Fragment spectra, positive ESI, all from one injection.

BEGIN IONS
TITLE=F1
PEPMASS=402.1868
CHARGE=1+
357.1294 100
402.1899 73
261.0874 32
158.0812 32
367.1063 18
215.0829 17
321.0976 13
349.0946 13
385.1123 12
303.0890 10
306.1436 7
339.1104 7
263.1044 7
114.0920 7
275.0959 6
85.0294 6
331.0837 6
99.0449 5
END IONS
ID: Precursor loses C2H7N to 357.1294. Small ions: 158.0812 C7H12NO3+, 114.0920 C6H12NO+. Retention 1.0 min.

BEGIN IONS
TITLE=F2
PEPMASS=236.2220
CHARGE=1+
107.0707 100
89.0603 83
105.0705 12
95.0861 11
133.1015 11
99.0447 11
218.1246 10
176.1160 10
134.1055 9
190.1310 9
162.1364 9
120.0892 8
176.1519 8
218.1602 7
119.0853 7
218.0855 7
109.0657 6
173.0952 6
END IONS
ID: Likely formula C12H26O3 ([M+NH4]+, ion C12H30NO3+). Likely class: Organooxygen compounds. Retention 9.5 min.
Peaks: m/z 95.0861 C7H11+ (loss of C5H19NO3) | m/z 107.0707 C4H11O3+ (loss of C8H19N)
Candidates for C12H26O3 [M+NH4]+, with the chance of each: 0.42 2-(2-octoxyethoxy)ethanol, CCCCCCCCOCCOCCO | 0.04 1-methoxy-3-octoxypropan-2-ol, CCCCCCCCOCC(O)COC | 0.54 not listed

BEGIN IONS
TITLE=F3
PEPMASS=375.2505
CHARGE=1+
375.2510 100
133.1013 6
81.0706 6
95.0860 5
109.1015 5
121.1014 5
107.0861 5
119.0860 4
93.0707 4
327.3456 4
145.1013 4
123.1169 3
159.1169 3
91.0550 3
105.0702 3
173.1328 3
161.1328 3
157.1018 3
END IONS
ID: Likely formula C21H36O4 ([M+Na]+, ion C21H36NaO4+). Another ion of the same compound would help confirm this. Retention 10.7 min.
Peaks: m/z 81.0706 C6H9+ | m/z 91.0550 C7H7+ | m/z 93.0707 C7H9+ | m/z 95.0860 C7H11+ | m/z 105.0702 C8H9+ | m/z 107.0861 C8H11+ | m/z 109.1015 C8H13+ | m/z 119.0860 C9H11+ | m/z 121.1014 C9H13+ | m/z 123.1169 C9H15+ | m/z 159.1169 C12H15+ | m/z 161.1328 C12H17+ | m/z 173.1328 C13H17+ | m/z 375.2510 precursor

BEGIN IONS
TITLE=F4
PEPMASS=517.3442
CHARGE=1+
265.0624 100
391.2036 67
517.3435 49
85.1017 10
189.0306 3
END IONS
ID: Ion formula probably C31H50O4P+. Likely class: Organic phosphoric acids and derivatives. Retention 12.7 min.
Peaks: m/z 85.1017 C6H13+ | m/z 265.0624 C13H14O4P+ | m/z 391.2036 C22H32O4P+ (loss of C9H18) | m/z 517.3435 precursor

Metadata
Source given for the study: environmental samples
Mass spectrometer: Q Exactive
Preparation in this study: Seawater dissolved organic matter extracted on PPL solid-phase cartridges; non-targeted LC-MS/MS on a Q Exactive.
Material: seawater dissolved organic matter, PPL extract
Extract: PPL solid-phase extraction
Setting: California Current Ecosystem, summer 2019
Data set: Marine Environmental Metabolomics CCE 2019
